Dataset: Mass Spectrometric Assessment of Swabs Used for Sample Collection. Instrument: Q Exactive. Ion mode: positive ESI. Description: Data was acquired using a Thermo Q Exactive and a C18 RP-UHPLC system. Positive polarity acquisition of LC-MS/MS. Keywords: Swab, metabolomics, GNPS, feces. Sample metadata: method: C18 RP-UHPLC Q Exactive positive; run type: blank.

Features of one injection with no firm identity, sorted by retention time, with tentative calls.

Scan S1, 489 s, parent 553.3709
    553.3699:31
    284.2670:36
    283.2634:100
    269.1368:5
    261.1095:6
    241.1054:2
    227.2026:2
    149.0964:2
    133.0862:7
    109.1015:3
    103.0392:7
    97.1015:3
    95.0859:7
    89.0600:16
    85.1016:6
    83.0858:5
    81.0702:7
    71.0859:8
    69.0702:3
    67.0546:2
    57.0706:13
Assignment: Low-mass fragments fit 133.0862 C6H13O3+, 103.0392 C4H7O3+, 95.0859 C7H11+, 89.0600 C4H9O2+, 85.1016 C6H13+, 83.0858 C6H11+, 81.0702 C6H9+, 71.0859 C5H11+, 57.0706 C4H9+. Possible markers: 89.0600 (polyethylene glycol unit).

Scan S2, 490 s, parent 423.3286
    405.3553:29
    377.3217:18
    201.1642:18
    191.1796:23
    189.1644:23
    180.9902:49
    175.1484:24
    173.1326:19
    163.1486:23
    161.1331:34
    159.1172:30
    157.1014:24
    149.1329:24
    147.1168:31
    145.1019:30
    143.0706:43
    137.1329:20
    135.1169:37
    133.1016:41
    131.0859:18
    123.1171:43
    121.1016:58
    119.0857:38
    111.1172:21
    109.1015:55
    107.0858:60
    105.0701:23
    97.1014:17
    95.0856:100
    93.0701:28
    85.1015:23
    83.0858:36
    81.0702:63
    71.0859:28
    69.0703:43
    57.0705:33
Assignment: Low-mass fragments fit 173.1326 C13H17+, 163.1486 C12H19+, 161.1331 C12H17+, 159.1172 C12H15+, 157.1014 C12H13+, 149.1329 C11H17+, 147.1168 C11H15+, 145.1019 C11H13+, 143.0706 C7H11O3+, 137.1329 C10H17+, 135.1169 C10H15+, 133.1016 C10H13+, 131.0859 C10H11+, 123.1171 C9H15+, 119.0857 C9H11+, 111.1172 C8H15+, 109.1015 C8H13+, 107.0858 C8H11+, 105.0701 C8H9+, 97.1014 C7H13+, 95.0856 C7H11+, 93.0701 C7H9+, 85.1015 C6H13+, 83.0858 C6H11+, 81.0702 C6H9+, 71.0859 C5H11+, 69.0703 C5H9+, 57.0705 C4H9+. Candidate ion formulas, none certain: C26H47O2S+ 0.43.

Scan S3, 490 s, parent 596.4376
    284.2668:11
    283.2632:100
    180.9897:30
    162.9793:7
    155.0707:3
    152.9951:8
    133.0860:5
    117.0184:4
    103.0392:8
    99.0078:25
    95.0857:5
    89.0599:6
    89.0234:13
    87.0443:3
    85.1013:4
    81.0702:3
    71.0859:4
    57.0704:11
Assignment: Low-mass fragments fit 103.0392 C4H7O3+, 99.0078 C4H3O3+, 89.0599 C4H9O2+, 89.0234 C3H5O3+, 57.0704 C4H9+.

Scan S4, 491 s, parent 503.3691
    503.3735:20 <C29H52NaO5+ (precursor)>
    485.3648:34
    318.6553:5
    303.1811:26
    227.1299:5
    215.1283:100 <C11H19O4+>
    197.1178:5 <C11H17O3+>
    135.0809:5 <C9H11O+>
    133.1020:6 <C10H13+>
    133.0864:8
    125.0958:9
    123.0807:4 <C8H11O+>
    121.1015:5
    111.0808:4 <C7H11O+>
    109.1015:6 <C8H13+>
    107.0855:8 <C8H11+>
    97.1011:9 <C7H13+>
    95.0856:16 <C7H11+>
    89.0600:20
    85.1015:6 <C6H13+>
    83.0860:5 <C6H11+>
    81.0702:6 <C6H9+>
    75.9721:5
    71.0858:5 <C5H11+>
    69.0700:4 <C5H9+>
    67.0548:6 <C5H7+>
    57.0704:16 <C4H9+>
Assignment: Tentative composition C29H52NaO5+. A better scan would help confirm this. (p = 0.72)

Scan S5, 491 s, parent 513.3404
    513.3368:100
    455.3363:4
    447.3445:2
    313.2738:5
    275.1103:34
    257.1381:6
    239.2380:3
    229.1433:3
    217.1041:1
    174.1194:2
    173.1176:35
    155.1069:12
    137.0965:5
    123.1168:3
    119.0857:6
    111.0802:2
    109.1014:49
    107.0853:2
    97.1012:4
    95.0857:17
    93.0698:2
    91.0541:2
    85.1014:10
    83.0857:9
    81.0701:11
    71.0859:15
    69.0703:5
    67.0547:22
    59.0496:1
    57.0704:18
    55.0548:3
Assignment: Low-mass fragments fit 173.1176 C9H17O3+, 155.1069 C9H15O2+, 137.0965 C9H13O+, 123.1168 C9H15+, 119.0857 C9H11+, 109.1014 C8H13+, 97.1012 C7H13+, 95.0857 C7H11+, 91.0541 C7H7+, 85.1014 C6H13+, 83.0857 C6H11+, 81.0701 C6H9+, 71.0859 C5H11+, 69.0703 C5H9+, 67.0547 C5H7+, 57.0704 C4H9+, 55.0548 C4H7+. Candidate ion formulas, none certain: C26H50NaO8+ 0.16.

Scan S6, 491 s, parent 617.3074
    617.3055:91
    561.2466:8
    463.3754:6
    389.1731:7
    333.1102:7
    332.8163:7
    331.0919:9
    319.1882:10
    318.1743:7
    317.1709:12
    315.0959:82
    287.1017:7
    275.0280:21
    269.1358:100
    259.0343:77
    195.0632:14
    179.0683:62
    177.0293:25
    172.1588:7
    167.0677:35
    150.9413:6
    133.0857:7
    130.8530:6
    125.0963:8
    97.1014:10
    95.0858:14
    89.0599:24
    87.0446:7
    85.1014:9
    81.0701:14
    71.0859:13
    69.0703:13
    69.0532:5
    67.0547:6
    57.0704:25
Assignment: Low-mass fragments fit 97.1014 C7H13+, 95.0858 C7H11+, 89.0599 C4H9O2+, 87.0446 C4H7O2+, 85.1014 C6H13+, 81.0701 C6H9+, 71.0859 C5H11+, 69.0703 C5H9+, 67.0547 C5H7+, 57.0704 C4H9+. Possible markers: 89.0599 (polyethylene glycol unit).

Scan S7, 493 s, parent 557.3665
    557.3671:100 <C28H54NaO9+ (precursor)>
    476.1512:6
    471.7866:7
    450.8996:8
    352.9645:7
    345.3989:6
    319.1369:33 <C12H24NaO8+>
    165.1465:7
    133.1031:6
    125.0968:8
    121.1018:15
    109.1016:8 <C8H13+>
    107.0856:6 <C8H11+>
    97.1015:12 <C7H13+>
    95.0858:26 <C7H11+>
    89.0599:10 <C4H9O2+>
    87.0443:10 <C4H7O2+>
    83.0858:13 <C6H11+>
    81.0704:12 <C6H9+>
    71.0859:27 <C5H11+>
    69.0705:8 <C5H9+>
    67.0545:13 <C5H7+>
    60.0449:8
    57.0704:15 <C4H9+>
    55.0547:10 <C4H7+>
Assignment: Tentatively CCCCCCCCCCCCCCCC(=O)OCCOCCOCCOCCOCCOCC(=O)O or a related isomer (C28H54O9, [M+Na]+). A better scan would help confirm this. (p = 0.66).
Possible structures for C28H54O9 [M+Na]+ (probability): CCCCCCCCCCCCCCCC(=O)OCCOCCOCCOCCOCCOCC(=O)O: 0.66; not listed: 0.34

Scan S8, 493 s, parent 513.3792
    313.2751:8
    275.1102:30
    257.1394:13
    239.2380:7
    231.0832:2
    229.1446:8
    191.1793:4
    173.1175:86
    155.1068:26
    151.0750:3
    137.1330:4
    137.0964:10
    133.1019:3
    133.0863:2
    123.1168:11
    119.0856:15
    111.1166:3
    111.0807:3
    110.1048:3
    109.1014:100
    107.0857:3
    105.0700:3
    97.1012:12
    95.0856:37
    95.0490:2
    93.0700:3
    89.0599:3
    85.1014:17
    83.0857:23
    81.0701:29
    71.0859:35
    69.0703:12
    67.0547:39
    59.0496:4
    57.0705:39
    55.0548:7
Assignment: Candidate ion formulas, none certain: C29H53O7+ 0.81; C30H49N4O3+ 0.11. Top candidate: [M+H]+ of C29H52O7. Under C29H53O7+: fragments: 313.2751 C19H37O3+, 257.1394 C13H21O5+, 239.2380 C16H31O+, 229.1446 C12H21O4+, 191.1793 C14H23+, 173.1175 C9H17O3+, 155.1068 C9H15O2+, 137.0964 C9H13O+, 123.1168 C9H15+, 119.0856 C9H11+, 109.1014 C8H13+, 97.1012 C7H13+, 95.0856 C7H11+, 85.1014 C6H13+, 83.0857 C6H11+, 81.0701 C6H9+, 71.0859 C5H11+, 69.0703 C5H9+, 67.0547 C5H7+, 57.0705 C4H9+, 55.0548 C4H7+.

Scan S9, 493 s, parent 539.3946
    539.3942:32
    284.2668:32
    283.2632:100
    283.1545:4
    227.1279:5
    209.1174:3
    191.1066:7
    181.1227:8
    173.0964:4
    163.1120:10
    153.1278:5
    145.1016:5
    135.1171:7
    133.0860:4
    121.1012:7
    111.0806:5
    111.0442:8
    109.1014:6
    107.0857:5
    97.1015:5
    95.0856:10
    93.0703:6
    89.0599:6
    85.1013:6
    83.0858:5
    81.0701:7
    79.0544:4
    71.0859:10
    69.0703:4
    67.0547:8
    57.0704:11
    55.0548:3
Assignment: Low-mass fragments fit 163.1120 C11H15O+, 145.1016 C11H13+, 135.1171 C10H15+, 111.0442 C6H7O2+, 109.1014 C8H13+, 95.0856 C7H11+, 93.0703 C7H9+, 89.0599 C4H9O2+, 85.1013 C6H13+, 81.0701 C6H9+, 71.0859 C5H11+, 67.0547 C5H7+, 57.0704 C4H9+.

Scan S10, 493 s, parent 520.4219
    304.1852:2
    303.1801:37
    283.2631:36 <C18H35O2+>
    259.1545:5 <C13H23O5+>
    216.1319:5
    215.1283:100 <C11H19O4+>
    199.1332:2
    197.1176:3
    187.1332:4 <C10H19O3+>
    151.0968:2
    133.0860:2
    125.0964:7
    109.1014:2
    107.0858:3
    97.1012:5 <C7H13+>
    95.0857:3
    89.0601:6
    85.1015:6 <C6H13+>
    83.0857:3
    81.0702:4
    71.0859:9 <C5H11+>
    57.0704:11 <C4H9+>
Assignment: Tentative composition C28H58NO7+. (p = 0.57)

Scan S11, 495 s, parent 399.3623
    399.3648:100 <C28H47O+ (precursor)>
    381.3550:79
    380.3152:26
    255.2110:18 <C19H27+>
    241.1956:13 <C18H25+>
    213.1643:22 <C16H21+>
    201.1642:17 <C15H21+>
    199.1484:15 <C15H19+>
    187.1483:20 <C14H19+>
    175.1483:15 <C13H19+>
    173.1328:32 <C13H17+>
    161.1330:32 <C12H17+>
    159.1171:68 <C12H15+>
    149.1329:18 <C11H17+>
    147.1170:29 <C11H15+>
    145.1013:28 <C11H13+>
    137.1326:15 <C10H17+>
    135.1170:28 <C10H15+>
    133.1013:32 <C10H13+>
    131.0858:14 <C10H11+>
    123.1171:24 <C9H15+>
    121.1012:26
    119.0854:22 <C9H11+>
    109.1014:41 <C8H13+>
    107.0856:32 <C8H11+>
    105.0701:32 <C8H9+>
    97.1013:32 <C7H13+>
    95.0856:61 <C7H11+>
    93.0700:22 <C7H9+>
    85.1014:16 <C6H13+>
    83.0857:28 <C6H11+>
    81.0701:58 <C6H9+>
    71.0859:26 <C5H11+>
    69.0703:27 <C5H9+>
    67.0546:15 <C5H7+>
    57.0704:24 <C4H9+>
Assignment: Ion formula C28H47O+; adduct and structure open. Likely class: Steroids and steroid derivatives. (p = 1.00)

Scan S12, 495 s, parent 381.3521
    381.3540:100 <C28H45+ (precursor)>
    255.2111:11 <C19H27+>
    251.0555:13
    241.1952:9 <C18H25+>
    227.1800:10 <C17H23+>
    223.0606:27
    213.1641:18 <C16H21+>
    201.1644:14 <C15H21+>
    199.1482:12 <C15H19+>
    187.1484:15 <C14H19+>
    179.0706:11
    177.0548:26
    175.1484:10 <C13H19+>
    173.1326:19 <C13H17+>
    161.1325:14 <C12H17+>
    159.1171:48 <C12H15+>
    149.1330:11 <C11H17+>
    147.1171:21 <C11H15+>
    145.1014:28 <C11H13+>
    135.1168:16 <C10H15+>
    133.1014:21 <C10H13+>
    131.0859:14 <C10H11+>
    123.1170:13 <C9H15+>
    121.1013:17
    119.0858:15 <C9H11+>
    109.1013:25 <C8H13+>
    107.0857:19 <C8H11+>
    105.0701:34 <C8H9+>
    97.1013:18 <C7H13+>
    95.0856:32 <C7H11+>
    93.0699:14 <C7H9+>
    83.0858:18 <C6H11+>
    81.0702:35 <C6H9+>
    71.0859:16 <C5H11+>
    69.0703:17 <C5H9+>
    57.0705:16 <C4H9+>
Assignment: Likely formula C28H48O2 ([M+H-2H2O]+, ion C28H45+). Likely class: Steroids and steroid derivatives. (p = 0.81)

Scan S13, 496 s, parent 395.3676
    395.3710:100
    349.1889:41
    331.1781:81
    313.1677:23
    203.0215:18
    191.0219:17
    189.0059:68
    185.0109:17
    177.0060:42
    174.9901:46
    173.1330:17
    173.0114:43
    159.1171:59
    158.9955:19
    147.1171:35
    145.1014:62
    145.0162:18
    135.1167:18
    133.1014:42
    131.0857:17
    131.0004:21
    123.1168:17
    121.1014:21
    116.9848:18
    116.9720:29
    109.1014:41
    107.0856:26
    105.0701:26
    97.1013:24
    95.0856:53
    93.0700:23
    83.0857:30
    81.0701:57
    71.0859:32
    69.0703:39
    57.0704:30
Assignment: Low-mass fragments fit 173.1330 C13H17+, 159.1171 C12H15+, 147.1171 C11H15+, 145.1014 C11H13+, 135.1167 C10H15+, 133.1014 C10H13+, 131.0857 C10H11+, 123.1168 C9H15+, 109.1014 C8H13+, 107.0856 C8H11+, 105.0701 C8H9+, 97.1013 C7H13+, 95.0856 C7H11+, 93.0700 C7H9+, 83.0857 C6H11+, 81.0701 C6H9+, 71.0859 C5H11+, 69.0703 C5H9+, 57.0704 C4H9+.

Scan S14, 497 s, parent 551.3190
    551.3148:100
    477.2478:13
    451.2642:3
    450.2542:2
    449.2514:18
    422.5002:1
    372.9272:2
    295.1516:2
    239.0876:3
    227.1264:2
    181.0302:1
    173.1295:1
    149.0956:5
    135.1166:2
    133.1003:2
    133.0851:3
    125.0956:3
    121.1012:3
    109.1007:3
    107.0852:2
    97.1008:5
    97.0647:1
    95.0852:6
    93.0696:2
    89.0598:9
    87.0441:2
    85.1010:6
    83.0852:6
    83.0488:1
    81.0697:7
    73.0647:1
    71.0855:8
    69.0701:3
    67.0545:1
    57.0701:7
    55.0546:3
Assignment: Low-mass fragments fit 135.1166 C10H15+, 109.1007 C8H13+, 107.0852 C8H11+, 97.1008 C7H13+, 97.0647 C6H9O+, 95.0852 C7H11+, 93.0696 C7H9+, 89.0598 C4H9O2+, 87.0441 C4H7O2+, 85.1010 C6H13+, 83.0852 C6H11+, 81.0697 C6H9+, 73.0647 C4H9O+, 71.0855 C5H11+, 69.0701 C5H9+, 67.0545 C5H7+, 57.0701 C4H9+, 55.0546 C4H7+. Possible markers: 89.0598 (polyethylene glycol unit).

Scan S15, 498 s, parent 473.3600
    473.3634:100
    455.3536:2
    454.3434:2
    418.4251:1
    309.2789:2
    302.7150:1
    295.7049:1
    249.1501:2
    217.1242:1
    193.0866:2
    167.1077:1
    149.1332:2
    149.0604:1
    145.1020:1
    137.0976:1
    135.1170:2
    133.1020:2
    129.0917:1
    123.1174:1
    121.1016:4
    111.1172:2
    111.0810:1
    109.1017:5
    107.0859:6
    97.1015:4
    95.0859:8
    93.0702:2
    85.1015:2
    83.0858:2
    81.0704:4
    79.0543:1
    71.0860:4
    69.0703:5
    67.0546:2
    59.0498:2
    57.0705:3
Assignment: Low-mass fragments fit 149.1332 C11H17+, 145.1020 C11H13+, 135.1170 C10H15+, 133.1020 C10H13+, 129.0917 C7H13O2+, 123.1174 C9H15+, 111.1172 C8H15+, 111.0810 C7H11O+, 109.1017 C8H13+, 107.0859 C8H11+, 97.1015 C7H13+, 95.0859 C7H11+, 93.0702 C7H9+, 85.1015 C6H13+, 83.0858 C6H11+, 81.0704 C6H9+, 79.0543 C6H7+, 71.0860 C5H11+, 69.0703 C5H9+, 67.0546 C5H7+, 59.0498 C3H7O+, 57.0705 C4H9+. Candidate ion formulas, none certain: C28H50NaO4+ 0.12. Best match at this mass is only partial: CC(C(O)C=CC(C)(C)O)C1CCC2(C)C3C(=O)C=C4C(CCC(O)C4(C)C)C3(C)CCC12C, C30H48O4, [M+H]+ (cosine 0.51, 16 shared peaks).

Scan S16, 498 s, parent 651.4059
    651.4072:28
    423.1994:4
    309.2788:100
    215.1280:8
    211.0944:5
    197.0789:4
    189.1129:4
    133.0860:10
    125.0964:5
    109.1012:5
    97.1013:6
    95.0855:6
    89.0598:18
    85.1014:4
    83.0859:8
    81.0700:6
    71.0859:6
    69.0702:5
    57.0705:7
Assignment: Low-mass fragments fit 133.0860 C6H13O3+, 109.1012 C8H13+, 97.1013 C7H13+, 95.0855 C7H11+, 89.0598 C4H9O2+, 83.0859 C6H11+, 81.0700 C6H9+, 71.0859 C5H11+, 57.0705 C4H9+. Possible markers: 89.0598 (polyethylene glycol unit). Candidate ion formulas, none certain: C34H60NaO10+ 0.17.
